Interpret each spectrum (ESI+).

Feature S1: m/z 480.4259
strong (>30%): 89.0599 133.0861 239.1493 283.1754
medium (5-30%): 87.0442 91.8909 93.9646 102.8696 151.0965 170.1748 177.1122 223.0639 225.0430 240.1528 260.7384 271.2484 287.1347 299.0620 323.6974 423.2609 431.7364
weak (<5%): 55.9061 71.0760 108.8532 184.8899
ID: Tentatively 2-[2-[2-[2-(2-hexadecoxyethoxy)ethoxy]ethoxy]ethoxy]ethanol, CCCCCCCCCCCCCCCCOCCOCCOCCOCCOCCO or a related isomer (C26H54O6, [M+NH4]+). It comes off at 382 s.
Chance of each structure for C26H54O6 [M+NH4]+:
- 2-[2-[2-[2-(2-hexadecoxyethoxy)ethoxy]ethoxy]ethoxy]ethanol, CCCCCCCCCCCCCCCCOCCOCCOCCOCCOCCO 0.51
- CCCCCCCCCCCCCCC(C)OCCOCCOCCOCCOCCO (in silico) 0.04
- something else 0.45
Fragment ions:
- 239.1493 C10H23O6+
- 151.0965 C6H15O4+
- 87.0442 C4H7O2+

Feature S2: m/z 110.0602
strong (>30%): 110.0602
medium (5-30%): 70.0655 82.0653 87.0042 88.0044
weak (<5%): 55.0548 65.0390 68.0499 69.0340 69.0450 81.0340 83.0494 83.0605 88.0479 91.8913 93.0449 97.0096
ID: Tentative composition C6H8NO+. It comes off at 383 s.
Fragment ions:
- 110.0602 precursor
- 83.0494 C5H7O+
- 82.0653 C5H8N+
- 81.0340 C5H5O+
- 69.0340 C4H5O+
- 68.0499 C4H6N+
- 65.0390 C5H5+
- 55.0548 C4H7+

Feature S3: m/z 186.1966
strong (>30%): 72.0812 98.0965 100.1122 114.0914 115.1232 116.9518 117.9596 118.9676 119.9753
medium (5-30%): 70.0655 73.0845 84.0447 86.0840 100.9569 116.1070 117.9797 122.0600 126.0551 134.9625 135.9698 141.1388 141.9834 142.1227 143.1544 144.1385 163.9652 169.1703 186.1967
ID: C10H24N3+; most likely C10H23N3 as [M+H]+. No structure assigned. It comes off at 384 s.
Fragment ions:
- 186.1967 precursor
- 169.1703 C10H21N2+
- 143.1544 C8H19N2+
- 141.1388 C8H17N2+
- 115.1232 C6H15N2+
- 100.1122 C6H14N+
- 98.0965 C6H12N+
- 72.0812 C4H10N+
- 70.0655 C4H8N+

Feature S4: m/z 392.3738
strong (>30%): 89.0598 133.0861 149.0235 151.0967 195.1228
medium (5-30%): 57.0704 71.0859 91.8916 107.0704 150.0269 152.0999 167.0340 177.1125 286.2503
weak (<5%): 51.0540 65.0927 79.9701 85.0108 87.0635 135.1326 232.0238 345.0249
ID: Tentatively 2-[2-(2-hexadecoxyethoxy)ethoxy]ethanol, CCCCCCCCCCCCCCCCOCCOCCOCCO or a related isomer (C22H46O4, [M+NH4]+). It comes off at 385 s.
Chance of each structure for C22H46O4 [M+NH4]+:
- 2-[2-(2-hexadecoxyethoxy)ethoxy]ethanol, CCCCCCCCCCCCCCCCOCCOCCOCCO 0.54
- something else 0.46
Fragment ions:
- 151.0967 C6H15O4+
- 107.0704 C4H11O3+
- 71.0859 C5H11+
- 57.0704 C4H9+

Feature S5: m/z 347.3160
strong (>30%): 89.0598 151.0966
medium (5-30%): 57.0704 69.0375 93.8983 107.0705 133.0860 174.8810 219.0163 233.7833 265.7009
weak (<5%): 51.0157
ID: [M+H]+ of C20H42O4; probably 2-[2-(2-tetradecoxyethoxy)ethoxy]ethanol, CCCCCCCCCCCCCCOCCOCCOCCO or a near isomer. Likely class: Organooxygen compounds. It comes off at 385 s.
Chance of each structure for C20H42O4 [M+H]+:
- 2-[2-(2-tetradecoxyethoxy)ethoxy]ethanol, CCCCCCCCCCCCCCOCCOCCOCCO 0.73
- something else 0.27
Fragment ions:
- 151.0966 C6H15O4+
- 107.0705 C4H11O3+
- 57.0704 C4H9+

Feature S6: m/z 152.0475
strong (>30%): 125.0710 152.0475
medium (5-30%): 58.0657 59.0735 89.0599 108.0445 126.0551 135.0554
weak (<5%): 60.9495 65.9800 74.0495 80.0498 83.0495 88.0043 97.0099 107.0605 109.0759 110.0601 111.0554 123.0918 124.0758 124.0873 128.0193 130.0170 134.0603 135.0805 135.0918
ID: Composition C6H11KNO+; not identified further. This ion alone may not settle the call. It comes off at 385 s.

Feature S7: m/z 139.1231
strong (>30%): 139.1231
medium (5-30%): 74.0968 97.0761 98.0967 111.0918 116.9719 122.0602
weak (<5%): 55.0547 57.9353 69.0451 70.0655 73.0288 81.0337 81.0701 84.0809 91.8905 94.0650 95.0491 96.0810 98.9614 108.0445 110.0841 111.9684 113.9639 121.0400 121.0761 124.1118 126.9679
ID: Tentative composition C8H15N2+. It comes off at 389 s.
Fragment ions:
- 139.1231 precursor
- 111.0918 C6H11N2+
- 98.0967 C6H12N+
- 97.0761 C5H9N2+
- 96.0810 C6H10N+
- 94.0650 C6H8N+
- 84.0809 C5H10N+
- 81.0701 C6H9+
- 74.0968 C4H12N+
- 70.0655 C4H8N+
- 69.0451 C3H5N2+
- 55.0547 C4H7+

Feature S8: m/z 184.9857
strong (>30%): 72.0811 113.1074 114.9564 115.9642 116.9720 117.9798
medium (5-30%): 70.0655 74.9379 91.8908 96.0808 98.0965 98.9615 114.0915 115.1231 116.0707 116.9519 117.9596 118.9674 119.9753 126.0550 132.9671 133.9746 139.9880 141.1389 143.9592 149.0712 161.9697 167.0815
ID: Likely inorganic or metal-containing ion. A better scan would help confirm this. It comes off at 389 s.

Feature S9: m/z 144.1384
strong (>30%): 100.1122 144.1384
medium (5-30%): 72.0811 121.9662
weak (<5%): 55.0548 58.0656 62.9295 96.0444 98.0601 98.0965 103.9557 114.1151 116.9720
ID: C8H18NO+; most likely C8H17NO as [M+H]+. No structure assigned. It comes off at 394 s.
Fragment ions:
- 144.1384 precursor
- 100.1122 C6H14N+
- 72.0811 C4H10N+

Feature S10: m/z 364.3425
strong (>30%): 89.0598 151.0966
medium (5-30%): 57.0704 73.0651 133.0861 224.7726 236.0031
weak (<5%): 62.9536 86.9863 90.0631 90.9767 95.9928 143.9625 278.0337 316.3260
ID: C20H46NO4+; most likely C20H42O4 as [M+NH4]+. No structure assigned. Likely class: Organooxygen compounds. It comes off at 394 s.
Chance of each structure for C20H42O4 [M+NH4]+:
- 2-[2-(2-tetradecoxyethoxy)ethoxy]ethanol, CCCCCCCCCCCCCCOCCOCCOCCO 0.51
- 2-[2-(2-tetradecan-2-yloxyethoxy)ethoxy]ethanol, CCCCCCCCCCCCC(C)OCCOCCOCCO 0.05
- something else 0.44
Fragment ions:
- 151.0966 C6H15O4+
- 73.0651 C4H9O+
- 57.0704 C4H9+

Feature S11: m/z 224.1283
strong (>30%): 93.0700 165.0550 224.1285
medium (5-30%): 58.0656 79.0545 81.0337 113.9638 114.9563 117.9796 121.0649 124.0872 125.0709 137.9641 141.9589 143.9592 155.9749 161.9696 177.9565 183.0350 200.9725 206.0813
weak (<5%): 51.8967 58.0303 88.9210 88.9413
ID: Tentative composition C12H18NO3+. It comes off at 395 s.

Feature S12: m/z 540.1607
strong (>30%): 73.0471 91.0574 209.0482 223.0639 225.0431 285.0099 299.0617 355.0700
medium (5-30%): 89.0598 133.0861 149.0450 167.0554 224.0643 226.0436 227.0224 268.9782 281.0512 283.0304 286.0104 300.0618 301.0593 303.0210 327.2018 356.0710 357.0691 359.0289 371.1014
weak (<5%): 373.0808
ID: Low-mass fragments fit 149.0450 C5H9O5+, 133.0861 C6H13O3+, 89.0598 C4H9O2+. Possible markers: 133.0861 (polyethylene glycol unit), 89.0598 (polyethylene glycol unit). It comes off at 396 s.

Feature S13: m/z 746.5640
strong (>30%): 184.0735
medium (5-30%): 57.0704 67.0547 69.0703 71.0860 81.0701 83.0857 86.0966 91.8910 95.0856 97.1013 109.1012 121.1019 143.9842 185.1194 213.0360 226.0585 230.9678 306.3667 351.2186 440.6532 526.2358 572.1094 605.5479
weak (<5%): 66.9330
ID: Low-mass fragments fit 109.1012 C8H13+, 97.1013 C7H13+, 95.0856 C7H11+, 86.0966 C5H12N+, 83.0857 C6H11+, 81.0701 C6H9+, 71.0860 C5H11+, 69.0703 C5H9+, 67.0547 C5H7+, 57.0704 C4H9+. It comes off at 401 s.

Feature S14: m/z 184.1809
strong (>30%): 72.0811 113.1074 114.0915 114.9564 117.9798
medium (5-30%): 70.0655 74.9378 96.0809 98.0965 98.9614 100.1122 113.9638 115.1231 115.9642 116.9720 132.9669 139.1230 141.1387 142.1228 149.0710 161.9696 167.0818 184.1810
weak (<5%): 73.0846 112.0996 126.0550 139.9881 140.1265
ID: Tentative composition C10H22N3+. It comes off at 404 s.
Chance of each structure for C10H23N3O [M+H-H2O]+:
- N-[4-(4-aminobutylamino)butyl]acetamide, CC(=O)NCCCCNCCCCN 0.10
- something else 0.90
Fragment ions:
- 184.1810 precursor
- 141.1387 C8H17N2+
- 139.1230 C8H15N2+
- 115.1231 C6H15N2+
- 113.1074 C6H13N2+
- 100.1122 C6H14N+
- 98.0965 C6H12N+
- 96.0809 C6H10N+
- 72.0811 C4H10N+
- 70.0655 C4H8N+

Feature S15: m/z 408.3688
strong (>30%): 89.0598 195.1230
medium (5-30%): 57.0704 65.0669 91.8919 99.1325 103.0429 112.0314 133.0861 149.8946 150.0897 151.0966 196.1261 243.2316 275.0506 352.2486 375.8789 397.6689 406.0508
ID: Tentatively 2-[2-[2-(2-tetradecoxyethoxy)ethoxy]ethoxy]ethanol, CCCCCCCCCCCCCCOCCOCCOCCOCCO or a related isomer (C22H46O5, [M+NH4]+). A better scan would help confirm this. It comes off at 404 s.
Chance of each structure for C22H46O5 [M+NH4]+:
- 2-[2-[2-(2-tetradecoxyethoxy)ethoxy]ethoxy]ethanol, CCCCCCCCCCCCCCOCCOCCOCCOCCO 0.59
- something else 0.41
Fragment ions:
- 195.1230 C8H19O5+
- 151.0966 C6H15O4+
- 57.0704 C4H9+

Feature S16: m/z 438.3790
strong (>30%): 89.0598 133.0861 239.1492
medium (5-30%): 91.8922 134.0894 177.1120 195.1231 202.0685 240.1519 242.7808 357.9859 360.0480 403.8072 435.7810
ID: C23H52NO6+; most likely C23H48O6 as [M+NH4]+. No structure assigned. It comes off at 410 s.
Chance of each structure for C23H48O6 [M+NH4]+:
- 2-[2-[2-[2-(2-tridecoxyethoxy)ethoxy]ethoxy]ethoxy]ethanol, CCCCCCCCCCCCCOCCOCCOCCOCCOCCO 0.13
- CCCCCCCCCCCC(C)OCCOCCOCCOCCOCCO (in silico) 0.08
- CCCCCCCC(CCCCC)OCCOCCOCCOCCOCCO 0.03
- something else 0.76
Fragment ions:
- 239.1492 C10H23O6+
- 195.1231 C8H19O5+

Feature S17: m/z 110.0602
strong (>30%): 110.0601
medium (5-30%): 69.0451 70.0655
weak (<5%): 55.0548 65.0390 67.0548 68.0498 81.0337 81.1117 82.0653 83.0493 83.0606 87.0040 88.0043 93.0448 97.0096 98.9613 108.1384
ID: Tentative composition C6H8NO+. It comes off at 411 s.
Fragment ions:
- 110.0601 precursor
- 83.0493 C5H7O+
- 82.0653 C5H8N+
- 81.0337 C5H5O+
- 68.0498 C4H6N+
- 67.0548 C5H7+
- 65.0390 C5H5+
- 55.0548 C4H7+

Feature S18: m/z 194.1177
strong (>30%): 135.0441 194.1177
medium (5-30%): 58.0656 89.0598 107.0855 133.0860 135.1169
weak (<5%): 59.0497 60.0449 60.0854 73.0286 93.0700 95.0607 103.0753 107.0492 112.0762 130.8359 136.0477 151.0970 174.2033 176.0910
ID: Tentative composition C11H16NO2+. It comes off at 412 s.
Chance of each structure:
- (3-carboxyphenyl)methyl-trimethylazanium, C[N+](C)(C)Cc1cccc(C(=O)O)c1 as [M]+ 0.30
- (4-carboxyphenyl)methyl-trimethylazanium, C[N+](C)(C)Cc1ccc(C(=O)O)cc1 as [M]+ 0.17
- 1,3-Benzodioxolylbutanamine, CCC(N)Cc1ccc2c(c1)OCO2 as [M+H]+ 0.07
- something else 0.46
Fragment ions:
- 194.1177 precursor
- 135.1169 C10H15+
- 135.0441 C8H7O2+
- 112.0762 C6H10NO+
- 107.0855 C8H11+
- 107.0492 C7H7O+
- 103.0753 C5H11O2+
- 93.0700 C7H9+
- 73.0286 C3H5O2+
- 60.0449 C2H6NO+
- 59.0497 C3H7O+
- 58.0656 C3H8N+

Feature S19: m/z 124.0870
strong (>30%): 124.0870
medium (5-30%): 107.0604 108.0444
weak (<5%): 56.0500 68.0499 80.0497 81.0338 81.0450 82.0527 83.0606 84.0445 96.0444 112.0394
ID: C6H10N3+; most likely C6H9N3 as [M+H]+. No structure assigned. It comes off at 414 s.

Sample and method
Mass spectrometer: Q Exactive
This injection: method: solvent blank; run type: blank
Tags: Human milk, Breastmilk
MassIVE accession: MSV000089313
